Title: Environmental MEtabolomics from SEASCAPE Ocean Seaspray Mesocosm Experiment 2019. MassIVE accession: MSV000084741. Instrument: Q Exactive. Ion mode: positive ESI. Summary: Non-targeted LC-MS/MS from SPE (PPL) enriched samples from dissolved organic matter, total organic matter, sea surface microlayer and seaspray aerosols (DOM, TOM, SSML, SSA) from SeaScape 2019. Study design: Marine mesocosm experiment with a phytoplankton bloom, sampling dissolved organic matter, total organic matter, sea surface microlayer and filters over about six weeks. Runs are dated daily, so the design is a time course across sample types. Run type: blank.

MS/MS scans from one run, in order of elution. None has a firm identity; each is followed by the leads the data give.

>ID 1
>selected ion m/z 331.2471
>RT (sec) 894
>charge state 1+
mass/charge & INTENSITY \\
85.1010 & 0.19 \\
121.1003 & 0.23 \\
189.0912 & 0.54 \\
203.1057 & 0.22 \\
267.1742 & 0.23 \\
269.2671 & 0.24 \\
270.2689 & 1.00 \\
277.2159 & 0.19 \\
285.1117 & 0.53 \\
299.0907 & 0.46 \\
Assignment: Tentative composition C18H35O5+. This ion alone may not settle the call. Some main peaks are unassigned, so the spectrum may be mixed.

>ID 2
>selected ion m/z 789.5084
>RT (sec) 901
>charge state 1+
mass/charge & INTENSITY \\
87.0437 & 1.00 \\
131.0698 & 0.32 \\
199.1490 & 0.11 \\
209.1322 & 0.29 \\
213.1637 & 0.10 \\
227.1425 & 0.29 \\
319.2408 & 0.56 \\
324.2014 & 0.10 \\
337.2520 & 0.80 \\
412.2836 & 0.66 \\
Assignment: Low-mass fragments fit 131.0698 C6H11O3+, 87.0437 C4H7O2+. Formula: undetermined. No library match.

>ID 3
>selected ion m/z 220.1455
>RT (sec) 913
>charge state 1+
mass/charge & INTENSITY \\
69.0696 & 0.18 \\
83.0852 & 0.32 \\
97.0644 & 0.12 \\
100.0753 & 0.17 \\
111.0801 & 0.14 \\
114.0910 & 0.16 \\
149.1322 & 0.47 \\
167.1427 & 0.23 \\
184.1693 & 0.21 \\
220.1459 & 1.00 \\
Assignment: Tentative composition C11H23ClNO+.
Fragment ions: 220.1459: C11H23ClNO+ (precursor); 184.1693: C11H22NO+ (HCl lost); 114.0910: C6H12NO+; 111.0801: C7H11O+; 100.0753: C5H10NO+; 97.0644: C6H9O+; 83.0852: C6H11+; 69.0696: C5H9+

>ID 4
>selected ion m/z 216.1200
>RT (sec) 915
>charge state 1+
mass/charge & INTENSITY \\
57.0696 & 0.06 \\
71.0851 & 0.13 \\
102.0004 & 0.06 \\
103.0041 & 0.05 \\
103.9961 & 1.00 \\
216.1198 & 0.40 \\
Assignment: Low-mass fragments fit 71.0851 C5H11+, 57.0696 C4H9+. Formula: undetermined. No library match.

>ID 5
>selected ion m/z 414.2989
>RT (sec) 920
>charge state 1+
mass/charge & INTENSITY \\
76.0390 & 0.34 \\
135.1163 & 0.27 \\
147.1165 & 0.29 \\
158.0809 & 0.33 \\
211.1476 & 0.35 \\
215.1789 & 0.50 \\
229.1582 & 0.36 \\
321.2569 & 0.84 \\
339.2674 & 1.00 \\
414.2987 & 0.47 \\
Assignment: [M+H-2H2O]+ of C26H43NO5, probably glycodeoxycholic acid, CC(CCC(=O)NCC(=O)O)C1CCC2C3CCC4CC(O)CCC4(C)C3CC(O)C12C.
Structure candidates for C26H43NO5 [M+H-2H2O]+, most likely first: glycodeoxycholic acid, CC(CCC(=O)NCC(=O)O)C1CCC2C3CCC4CC(O)CCC4(C)C3CC(O)C12C: 85%; Glycoursodeoxycholic acid, CC(CCC(=O)NCC(=O)O)C1CCC2C3C(O)CC4CC(O)CCC4(C)C3CCC12C: 4%; not listed: 11%
Fragment ions: 414.2987: C26H40NO3+ (precursor); 339.2674: C24H35O+ (C2H5NO2 lost); 321.2569: C24H33+ (C2H7NO3 lost); 229.1582: C16H21O+; 215.1789: C16H23+; 211.1476: C16H19+; 158.0809: C7H12NO3+ (*C(C)CCC(=O)NCC(=O)O); 147.1165: C11H15+; 135.1163: C10H15+; 76.0390: C2H6NO2+

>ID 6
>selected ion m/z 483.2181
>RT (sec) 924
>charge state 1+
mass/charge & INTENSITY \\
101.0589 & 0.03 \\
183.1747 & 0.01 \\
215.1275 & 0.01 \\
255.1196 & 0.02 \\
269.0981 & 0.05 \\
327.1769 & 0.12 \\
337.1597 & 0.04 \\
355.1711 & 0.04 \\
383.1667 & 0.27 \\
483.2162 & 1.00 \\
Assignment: Tentative composition C22H36NaO10+.
Fragment ions: 483.2162: C22H36NaO10+ (precursor); 383.1667: C17H28NaO8+; 355.1711: C16H28NaO7+; 327.1769: C15H28NaO6+; 269.0981: C11H18NaO6+; 255.1196: C11H20NaO5+; 215.1275: C11H19O4+; 183.1747: C12H23O+; 101.0589: C5H9O2+

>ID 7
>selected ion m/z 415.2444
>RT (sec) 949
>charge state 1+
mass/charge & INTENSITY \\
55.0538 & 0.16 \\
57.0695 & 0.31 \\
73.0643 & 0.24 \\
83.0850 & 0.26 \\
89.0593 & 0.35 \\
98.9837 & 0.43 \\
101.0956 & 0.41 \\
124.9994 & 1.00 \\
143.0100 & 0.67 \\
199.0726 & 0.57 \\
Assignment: Likely formula C18H39O8P ([M+H]+, ion C18H40O8P+).
Structure candidates for C18H39O8P [M+H]+, most likely first: bis(2-butoxyethyl) 2-(3-hydroxybutoxy)ethyl phosphate, CCCCOCCOP(=O)(OCCOCCCC)OCCOCCC(C)O: 20%; bis(2-butoxyethyl) 2-(4-hydroxybutoxy)ethyl phosphate, CCCCOCCOP(=O)(OCCOCCCC)OCCOCCCCO: 11%; bis(2-butoxyethyl) 2-(2-hydroxybutoxy)ethyl phosphate, CCCCOCCOP(=O)(OCCOCCCC)OCCOCC(O)CC (in silico): 3%; bis(2-butoxyethyl) 2-(1-hydroxybutoxy)ethyl phosphate, CCCCOCCOP(=O)(OCCOCCCC)OCCOC(O)CCC: 3%; not listed: 63%
Fragment ions: 199.0726: C6H16O5P+; 143.0100: C2H8O5P+; 124.9994: C2H6O4P+; 101.0956: C6H13O+; 98.9837: H4O4P+; 89.0593: C4H9O2+; 83.0850: C6H11+; 73.0643: C4H9O+; 57.0695: C4H9+; 55.0538: C4H7+

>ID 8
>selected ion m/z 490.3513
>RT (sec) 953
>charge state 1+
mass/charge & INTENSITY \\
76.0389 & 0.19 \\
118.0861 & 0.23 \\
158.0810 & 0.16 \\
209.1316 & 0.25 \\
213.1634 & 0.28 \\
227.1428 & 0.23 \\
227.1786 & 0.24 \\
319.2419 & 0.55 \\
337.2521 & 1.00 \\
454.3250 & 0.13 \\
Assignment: Ion formula C29H48NO5+; adduct and structure open.
